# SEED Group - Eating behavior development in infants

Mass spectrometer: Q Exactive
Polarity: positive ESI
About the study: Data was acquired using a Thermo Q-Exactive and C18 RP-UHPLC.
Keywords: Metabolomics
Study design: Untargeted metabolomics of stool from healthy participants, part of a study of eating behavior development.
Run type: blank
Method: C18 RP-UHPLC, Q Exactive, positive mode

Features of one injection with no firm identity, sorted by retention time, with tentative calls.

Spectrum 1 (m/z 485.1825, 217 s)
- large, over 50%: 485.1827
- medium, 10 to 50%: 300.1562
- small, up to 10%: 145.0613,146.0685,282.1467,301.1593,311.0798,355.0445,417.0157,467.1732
Best ion formula, uncertain: C22H30N4NaO5S+. This ion alone may not settle the call. Estimated probability 0.68.
Peaks:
- m/z 145.0613 C5H9N2O3+
- m/z 146.0685 C6H9N3Na+
- m/z 282.1467 C16H21NNaO2+
- m/z 467.1732 C22H28N4NaO4S+ (H2O lost)
- m/z 485.1827 precursor

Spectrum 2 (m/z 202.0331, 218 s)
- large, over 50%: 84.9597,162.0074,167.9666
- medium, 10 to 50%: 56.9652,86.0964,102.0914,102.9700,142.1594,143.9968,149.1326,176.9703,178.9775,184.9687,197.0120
Reads as inorganic or metal-containing ion. Estimated probability 0.80.

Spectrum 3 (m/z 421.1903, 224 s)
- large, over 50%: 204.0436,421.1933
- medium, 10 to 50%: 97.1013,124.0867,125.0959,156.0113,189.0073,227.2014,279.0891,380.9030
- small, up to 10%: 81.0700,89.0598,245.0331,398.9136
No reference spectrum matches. No confident formula. Fragments with one fitting formula: 125.0959 C8H13O+, 124.0867 C6H10N3+, 97.1013 C7H13+, 89.0598 C4H9O2+, 81.0700 C6H9+.

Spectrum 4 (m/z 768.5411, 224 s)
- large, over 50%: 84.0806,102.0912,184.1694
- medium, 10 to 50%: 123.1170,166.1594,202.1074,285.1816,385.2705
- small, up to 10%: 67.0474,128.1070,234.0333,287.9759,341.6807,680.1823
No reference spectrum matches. No confident formula. Fragments with one fitting formula: 166.1594 C11H20N+, 128.1070 C7H14NO+, 123.1170 C9H15+, 102.0912 C5H12NO+, 84.0806 C5H10N+.

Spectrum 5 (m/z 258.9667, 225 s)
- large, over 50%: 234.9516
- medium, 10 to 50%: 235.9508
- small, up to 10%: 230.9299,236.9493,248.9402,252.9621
Reads as inorganic or metal-containing ion. Estimated probability 0.80.

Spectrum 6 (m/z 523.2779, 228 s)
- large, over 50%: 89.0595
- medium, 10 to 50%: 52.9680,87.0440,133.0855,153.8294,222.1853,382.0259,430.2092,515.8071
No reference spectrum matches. Ranked ion formulas (unconfirmed): C28H40N2NaO6+ (66% of fragment height). Fragments with one fitting formula: 89.0595 C4H9O2+, 87.0440 C4H7O2+.

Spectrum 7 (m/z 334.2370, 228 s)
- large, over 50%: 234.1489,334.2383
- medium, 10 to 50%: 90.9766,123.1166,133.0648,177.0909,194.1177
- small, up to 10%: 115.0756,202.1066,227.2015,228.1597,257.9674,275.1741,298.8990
C20H32NO3+; most likely C20H31NO3 as [M+H]+. No structure assigned. Likely class: Benzene and substituted derivatives. Estimated probability 0.83.
Peaks:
- m/z 115.0756 C6H11O2+
- m/z 123.1166 C9H15+
- m/z 133.0648 C9H9O+
- m/z 177.0909 C11H13O2+
- m/z 194.1177 C11H16NO2+
- m/z 227.2015 C14H27O2+
- m/z 228.1597 C12H22NO3+
- m/z 234.1489 C14H20NO2+
- m/z 334.2383 precursor

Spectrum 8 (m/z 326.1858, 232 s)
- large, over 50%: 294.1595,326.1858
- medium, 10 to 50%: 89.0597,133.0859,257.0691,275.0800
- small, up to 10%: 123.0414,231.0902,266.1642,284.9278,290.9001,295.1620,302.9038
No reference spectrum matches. No confident formula. Precursor loses CH4O to 294.1595, C2H4O2 to 266.1642. Fragments with one fitting formula: 133.0859 C6H13O3+, 89.0597 C4H9O2+.
